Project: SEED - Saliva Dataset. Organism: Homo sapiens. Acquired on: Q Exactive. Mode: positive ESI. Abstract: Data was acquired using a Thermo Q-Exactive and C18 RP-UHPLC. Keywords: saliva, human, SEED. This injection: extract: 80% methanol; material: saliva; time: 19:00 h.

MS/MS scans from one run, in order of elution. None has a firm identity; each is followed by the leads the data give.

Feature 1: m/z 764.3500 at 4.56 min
70.0656 = 11; 81.0338 = 20 = C5H5O+; 85.0287 = 8 = C4H5O2+; 95.0493 = 12 = C6H7O+; 97.0286 = 8 = C5H5O2+; 99.0442 = 23 = C5H7O2+; 109.0287 = 11 = C6H5O2+; 141.0547 = 29 = C7H9O3+; 155.0701 = 100 = C8H11O3+; 173.0819 = 8 = C8H13O4+
Likely formula C31H54O20 ([M+NH4]+, ion C31H58NO20+).

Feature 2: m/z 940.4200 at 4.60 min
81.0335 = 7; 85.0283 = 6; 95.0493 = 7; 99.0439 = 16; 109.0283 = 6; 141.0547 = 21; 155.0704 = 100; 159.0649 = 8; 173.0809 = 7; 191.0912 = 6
Fragments with one fitting formula: 155.0704 C8H11O3+, 141.0547 C7H9O3+, 95.0493 C6H7O+, 85.0283 C4H5O2+, 81.0335 C5H5O+.

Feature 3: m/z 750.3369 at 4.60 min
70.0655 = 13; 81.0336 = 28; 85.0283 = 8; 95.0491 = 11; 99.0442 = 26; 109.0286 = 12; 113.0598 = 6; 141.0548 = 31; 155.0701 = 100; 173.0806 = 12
Fragments with one fitting formula: 141.0548 C7H9O3+, 113.0598 C6H9O2+, 109.0286 C6H5O2+, 99.0442 C5H7O2+, 95.0491 C6H7O+, 85.0283 C4H5O2+, 81.0336 C5H5O+, 70.0655 C4H8N+.

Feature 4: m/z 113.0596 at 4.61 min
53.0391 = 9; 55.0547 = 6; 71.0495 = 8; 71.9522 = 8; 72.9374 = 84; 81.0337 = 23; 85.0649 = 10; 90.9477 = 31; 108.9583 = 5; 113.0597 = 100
Likely formula C6H8O2 ([M+H]+, ion C6H9O2+).

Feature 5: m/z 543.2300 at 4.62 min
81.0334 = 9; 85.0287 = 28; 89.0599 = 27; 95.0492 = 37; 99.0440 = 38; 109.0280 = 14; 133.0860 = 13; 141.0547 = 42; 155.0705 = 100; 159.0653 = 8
Fragments with one fitting formula: 155.0705 C8H11O3+, 141.0547 C7H9O3+, 133.0860 C6H13O3+, 99.0440 C5H7O2+, 95.0492 C6H7O+, 89.0599 C4H9O2+, 85.0287 C4H5O2+, 81.0334 C5H5O+. Often a marker: 89.0599 (polyethylene glycol unit); isomers are possible.

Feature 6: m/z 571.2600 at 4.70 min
85.0285 = 8 = C4H5O2+; 89.0597 = 9 = C4H9O2+; 91.9139 = 5; 95.0491 = 11 = C6H7O+; 99.0442 = 17 = C5H7O2+; 111.0437 = 6 = C6H7O2+; 141.0543 = 18 = C7H9O3+; 155.0703 = 100 = C8H11O3+; 179.9389 = 5; 220.9537 = 5
Tentative composition C24H43O15+.

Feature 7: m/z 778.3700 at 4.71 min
81.0337 = 15 = C5H5O+; 86.0964 = 6; 95.0493 = 20 = C6H7O+; 99.0441 = 25 = C5H7O2+; 109.0283 = 7 = C6H5O2+; 120.0805 = 9; 125.0592 = 15 = C7H9O2+; 127.0387 = 6 = C6H7O3+; 141.0545 = 7 = C7H9O3+; 155.0701 = 100 = C8H11O3+
Tentative composition C32H60NO20+.

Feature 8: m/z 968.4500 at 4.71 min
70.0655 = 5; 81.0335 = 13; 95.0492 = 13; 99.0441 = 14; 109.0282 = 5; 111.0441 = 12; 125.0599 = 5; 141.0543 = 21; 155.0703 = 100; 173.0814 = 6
Fragments with one fitting formula: 155.0703 C8H11O3+, 125.0599 C7H9O2+, 111.0441 C6H7O2+, 99.0441 C5H7O2+, 95.0492 C6H7O+, 81.0335 C5H5O+.

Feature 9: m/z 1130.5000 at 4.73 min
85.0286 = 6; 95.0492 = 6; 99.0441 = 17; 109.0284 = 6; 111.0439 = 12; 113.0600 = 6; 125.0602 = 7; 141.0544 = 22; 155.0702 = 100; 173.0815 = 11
Fragments with one fitting formula: 155.0702 C8H11O3+, 125.0602 C7H9O2+, 113.0600 C6H9O2+, 111.0439 C6H7O2+, 109.0284 C6H5O2+, 99.0441 C5H7O2+, 95.0492 C6H7O+, 85.0286 C4H5O2+.

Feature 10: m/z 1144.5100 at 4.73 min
91.9130 = 4; 95.0491 = 12 = C6H7O+; 99.0442 = 17 = C5H7O2+; 109.0286 = 5 = C6H5O2+; 111.0441 = 6 = C6H7O2+; 125.0596 = 5 = C7H9O2+; 141.0549 = 22 = C7H9O3+; 155.0704 = 100 = C8H11O3+; 159.0655 = 4 = C7H11O4+; 205.1076 = 5 = C9H17O5+
Tentative composition C54H82NO25+. Another ion of the same compound would help confirm this.

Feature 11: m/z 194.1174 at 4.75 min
57.0704 = 20 = C4H9+; 58.0656 = 18 = C3H8N+; 95.0854 = 15 = C7H11+; 109.1012 = 31 = C8H13+; 111.0804 = 16 = C7H11O+; 135.0440 = 59 = C8H7O2+; 139.0754 = 9 = C8H11O2+; 149.1326 = 16; 167.1429 = 12; 194.1176 = 100 = precursor
Likely formula C11H16NO2 ([M]+, ion C11H16NO2+).
Candidates for C11H16NO2 [M]+, with the chance of each: (4-carboxyphenyl)methyl-trimethylazanium, C[N+](C)(C)Cc1ccc(C(=O)O)cc1 0.46 | none of these 0.54

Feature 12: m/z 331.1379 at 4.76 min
81.0338 = 60 = C5H5O+; 95.0491 = 29 = C6H7O+; 99.0442 = 70 = C5H7O2+; 109.0283 = 70 = C6H5O2+; 111.0442 = 35 = C6H7O2+; 113.0596 = 57 = C6H9O2+; 125.0597 = 37 = C7H9O2+; 141.0545 = 100 = C7H9O3+; 155.0699 = 79 = C8H11O3+; 331.1385 = 42 = precursor
Tentative composition C15H23O8+.

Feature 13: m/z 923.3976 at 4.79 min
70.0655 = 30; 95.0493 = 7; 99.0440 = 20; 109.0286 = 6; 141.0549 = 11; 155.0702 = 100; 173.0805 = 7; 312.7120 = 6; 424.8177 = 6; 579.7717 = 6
Fragments with one fitting formula: 155.0702 C8H11O3+, 141.0549 C7H9O3+, 109.0286 C6H5O2+, 99.0440 C5H7O2+, 95.0493 C6H7O+, 70.0655 C4H8N+. Often a marker: 70.0655 (proline immonium); isomers are possible.

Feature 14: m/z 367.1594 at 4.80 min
75.0441 = 20 = C3H7O2+; 85.0284 = 35 = C4H5O2+; 95.0491 = 25 = C6H7O+; 99.0441 = 55 = C5H7O2+; 109.0284 = 21 = C6H5O2+; 125.0596 = 16 = C7H9O2+; 127.0390 = 18 = C6H7O3+; 141.0544 = 32 = C7H9O3+; 155.0703 = 100 = C8H11O3+; 159.0651 = 17 = C7H11O4+
Tentative composition C15H27O10+.

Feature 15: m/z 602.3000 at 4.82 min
70.0656 = 7; 81.0338 = 20 = C5H5O+; 89.0598 = 7 = C4H9O2+; 95.0492 = 12 = C6H7O+; 99.0440 = 30 = C5H7O2+; 125.0593 = 11 = C7H9O2+; 127.0753 = 7 = C7H11O2+; 141.0547 = 10 = C7H9O3+; 155.0702 = 100 = C8H11O3+; 173.0808 = 8 = C8H13O4+
Likely formula C25H44O15 ([M+NH4]+, ion C25H48NO15+).
